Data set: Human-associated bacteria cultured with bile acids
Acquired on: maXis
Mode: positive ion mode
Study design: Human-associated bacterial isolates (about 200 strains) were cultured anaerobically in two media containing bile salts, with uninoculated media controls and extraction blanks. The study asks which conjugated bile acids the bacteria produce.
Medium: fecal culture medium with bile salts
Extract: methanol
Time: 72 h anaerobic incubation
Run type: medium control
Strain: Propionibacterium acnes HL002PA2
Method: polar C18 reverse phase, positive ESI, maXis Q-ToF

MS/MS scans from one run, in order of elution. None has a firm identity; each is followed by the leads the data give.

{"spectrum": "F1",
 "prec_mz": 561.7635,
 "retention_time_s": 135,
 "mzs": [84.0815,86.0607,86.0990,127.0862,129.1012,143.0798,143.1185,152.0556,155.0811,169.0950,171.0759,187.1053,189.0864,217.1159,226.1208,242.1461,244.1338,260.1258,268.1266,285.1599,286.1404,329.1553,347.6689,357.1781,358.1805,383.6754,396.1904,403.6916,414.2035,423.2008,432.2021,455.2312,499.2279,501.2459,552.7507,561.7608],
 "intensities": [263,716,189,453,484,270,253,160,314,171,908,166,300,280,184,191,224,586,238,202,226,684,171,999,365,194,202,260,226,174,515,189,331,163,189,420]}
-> Small ions: 171.0759 C7H11N2O3+, 143.1185 C7H15N2O+, 86.0607 C4H8NO+, 84.0815 C5H10N+. Often a marker: 84.0815 (lysine or pipecolate immonium); isomers are possible. No formula scored well. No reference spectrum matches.

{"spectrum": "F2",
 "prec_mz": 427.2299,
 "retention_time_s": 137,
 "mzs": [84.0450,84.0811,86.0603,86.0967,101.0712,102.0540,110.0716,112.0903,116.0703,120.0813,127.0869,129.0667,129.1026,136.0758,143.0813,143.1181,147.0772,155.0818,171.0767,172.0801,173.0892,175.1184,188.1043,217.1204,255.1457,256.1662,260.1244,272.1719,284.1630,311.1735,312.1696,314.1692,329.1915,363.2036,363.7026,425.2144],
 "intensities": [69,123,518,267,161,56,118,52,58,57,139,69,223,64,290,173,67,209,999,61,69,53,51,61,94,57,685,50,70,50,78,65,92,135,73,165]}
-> Small ions: 143.1181 C7H15N2O+, 143.0813 C6H11N2O2+, 129.1026 C6H13N2O+, 127.0869 C6H11N2O+, 120.0813 C8H10N+, 116.0703 C5H10NO2+, 102.0540 C4H8NO2+, 101.0712 C4H9N2O+, 86.0967 C5H12N+, 86.0603 C4H8NO+, 84.0811 C5H10N+, 84.0450 C4H6NO+. Often a marker: 86.0967 (leucine or isoleucine immonium); isomers are possible. Candidate ion formulas, none certain: C18H31N6O6+, score 0.10. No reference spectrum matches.

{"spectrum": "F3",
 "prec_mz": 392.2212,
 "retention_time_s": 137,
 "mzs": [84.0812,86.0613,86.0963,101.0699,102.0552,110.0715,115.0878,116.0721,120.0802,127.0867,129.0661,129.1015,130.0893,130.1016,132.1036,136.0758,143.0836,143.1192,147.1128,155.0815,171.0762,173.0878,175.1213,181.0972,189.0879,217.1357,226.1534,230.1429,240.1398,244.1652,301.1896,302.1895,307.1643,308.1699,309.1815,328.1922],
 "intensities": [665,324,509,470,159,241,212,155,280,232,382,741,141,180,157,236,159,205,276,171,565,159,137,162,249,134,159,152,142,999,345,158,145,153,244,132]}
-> Small ions: 171.0762 C7H11N2O3+, 147.1128 C6H15N2O2+, 136.0758 C8H10NO+, 127.0867 C6H11N2O+, 120.0802 C8H10N+, 102.0552 C4H8NO2+, 86.0963 C5H12N+, 84.0812 C5H10N+. Often a marker: 136.0758 (tyrosine immonium), 120.0802 (phenylalanine immonium), 86.0963 (leucine or isoleucine immonium); isomers are possible. Candidate ion formulas, none certain: C17H34N3O5S+, score 0.09. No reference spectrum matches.

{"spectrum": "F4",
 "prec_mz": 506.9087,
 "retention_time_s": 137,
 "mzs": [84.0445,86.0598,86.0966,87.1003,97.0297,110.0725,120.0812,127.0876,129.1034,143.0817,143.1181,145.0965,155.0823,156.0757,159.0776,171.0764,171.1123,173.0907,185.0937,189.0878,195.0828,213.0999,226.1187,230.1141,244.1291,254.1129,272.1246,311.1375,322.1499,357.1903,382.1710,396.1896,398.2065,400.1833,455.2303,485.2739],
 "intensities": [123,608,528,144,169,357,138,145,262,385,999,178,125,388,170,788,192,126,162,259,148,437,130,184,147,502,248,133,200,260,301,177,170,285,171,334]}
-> Small ions: 171.0764 C7H11N2O3+, 145.0965 C6H13N2O2+, 143.1181 C7H15N2O+, 120.0812 C8H10N+, 86.0966 C5H12N+, 86.0598 C4H8NO+, 84.0445 C4H6NO+. Often a marker: 86.0966 (leucine or isoleucine immonium); isomers are possible. No formula scored well. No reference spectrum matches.

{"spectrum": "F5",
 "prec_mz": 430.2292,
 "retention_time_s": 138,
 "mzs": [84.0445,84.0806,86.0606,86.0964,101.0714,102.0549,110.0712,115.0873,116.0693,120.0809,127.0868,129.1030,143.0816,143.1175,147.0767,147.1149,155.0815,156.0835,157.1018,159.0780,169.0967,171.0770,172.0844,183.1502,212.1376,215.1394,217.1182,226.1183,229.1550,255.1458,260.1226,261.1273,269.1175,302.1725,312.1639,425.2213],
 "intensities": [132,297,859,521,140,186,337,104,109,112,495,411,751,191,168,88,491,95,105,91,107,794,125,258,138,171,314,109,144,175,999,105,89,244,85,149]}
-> Best ion formula, uncertain: C18H32N5O7+.
Annotated peaks: 84.0445 C4H6NO+ | 84.0806 C5H10N+ | 86.0606 C4H8NO+ | 86.0964 C5H12N+ | 101.0714 C4H9N2O+ | 102.0549 C4H8NO2+ | 110.0712 C5H8N3+ | 115.0873 C5H11N2O+ | 120.0809 C8H10N+ | 127.0868 C6H11N2O+ | 129.1030 C6H13N2O+ | 143.0816 C6H11N2O2+ | 143.1175 C7H15N2O+ | 147.0767 C5H11N2O3+ | 155.0815 C7H11N2O2+ | 157.1018 C12H13+ | 169.0967 C8H13N2O2+ | 171.0770 C7H11N2O3+ | 183.1502 C10H19N2O+ | 215.1394 C10H19N2O3+ | 217.1182 C9H17N2O4+ | 226.1183 C10H16N3O3+ | 229.1550 C11H21N2O3+ | 255.1458 C11H19N4O3+ (loss of C7H13NO4) | 260.1226 C10H18N3O5+ (loss of C8H14N2O2)

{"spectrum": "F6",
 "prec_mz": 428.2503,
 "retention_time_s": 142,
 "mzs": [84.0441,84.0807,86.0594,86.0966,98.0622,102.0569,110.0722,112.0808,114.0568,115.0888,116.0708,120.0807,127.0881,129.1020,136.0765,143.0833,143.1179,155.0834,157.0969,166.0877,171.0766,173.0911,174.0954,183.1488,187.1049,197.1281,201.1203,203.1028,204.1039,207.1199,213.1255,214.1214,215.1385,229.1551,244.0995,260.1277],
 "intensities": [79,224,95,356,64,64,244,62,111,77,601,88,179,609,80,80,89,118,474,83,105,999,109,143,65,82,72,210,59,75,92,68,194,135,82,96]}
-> Ion C19H34N5O6+, likely [M+H]+ of C19H33N5O6; structure open.
Annotated peaks: 84.0441 C4H6NO+ | 84.0807 C5H10N+ | 86.0594 C4H8NO+ | 86.0966 C5H12N+ | 116.0708 C5H10NO2+ | 120.0807 C8H10N+ | 129.1020 C6H13N2O+ | 136.0765 C8H10NO+ | 143.1179 C7H15N2O+ | 157.0969 C7H13N2O2+ | 171.0766 C7H11N2O3+ | 183.1488 C10H19N2O+ | 197.1281 C10H17N2O2+ | 203.1028 C8H15N2O4+ | 215.1385 C10H19N2O3+ | 229.1551 C11H21N2O3+ (loss of C8H13N3O3)
Chance of each structure for C19H33N5O6 [M+H]+: 10% CC(C)C(NC(=O)CN)C(=O)NC(C(=O)NCC(=O)N1CCCC1C(=O)O)C(C)C (in silico) | 90% none of these

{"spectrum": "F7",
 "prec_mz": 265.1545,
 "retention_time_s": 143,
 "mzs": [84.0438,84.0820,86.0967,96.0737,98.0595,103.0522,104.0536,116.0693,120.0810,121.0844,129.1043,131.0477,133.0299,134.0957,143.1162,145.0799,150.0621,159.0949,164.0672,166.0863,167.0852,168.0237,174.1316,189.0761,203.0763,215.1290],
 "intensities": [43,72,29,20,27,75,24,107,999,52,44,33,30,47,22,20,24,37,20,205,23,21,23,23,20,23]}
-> Ion C14H21N2O3+, likely [M+H]+ of C14H20N2O3; structure open. This scan alone may not settle the call.
Annotated peaks: 84.0438 C4H6NO+ (loss of C10H15NO2) | 120.0810 C8H10N+ (loss of C6H11NO3) | 134.0957 C9H12N+ (loss of C5H9NO3) | 166.0863 C9H12NO2+ (loss of C5H9NO)

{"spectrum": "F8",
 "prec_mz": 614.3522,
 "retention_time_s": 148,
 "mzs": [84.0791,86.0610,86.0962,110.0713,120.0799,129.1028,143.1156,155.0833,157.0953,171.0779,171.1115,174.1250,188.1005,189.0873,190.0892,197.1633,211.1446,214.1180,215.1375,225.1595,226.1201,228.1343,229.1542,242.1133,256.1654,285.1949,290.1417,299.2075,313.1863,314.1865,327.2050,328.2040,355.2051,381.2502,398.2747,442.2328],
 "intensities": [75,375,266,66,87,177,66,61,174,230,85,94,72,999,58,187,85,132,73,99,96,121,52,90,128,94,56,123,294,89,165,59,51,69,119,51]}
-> Ion C27H48N7O9+, likely [M+H]+ of C27H47N7O9; structure open.
Annotated peaks: 86.0610 C4H8NO+ | 86.0962 C5H12N+ | 110.0713 C5H8N3+ | 120.0799 C8H10N+ | 129.1028 C6H13N2O+ | 211.1446 C11H19N2O2+ | 214.1180 C9H16N3O3+ | 225.1595 C12H21N2O2+ | 228.1343 C10H18N3O3+ | 229.1542 C11H21N2O3+ | 242.1133 C10H16N3O4+ | 256.1654 C12H22N3O3+ | 299.2075 C14H27N4O3+ | 314.1865 C18H24N3O2+ | 442.2328 C24H32N3O5+ (loss of C3H16N4O4)
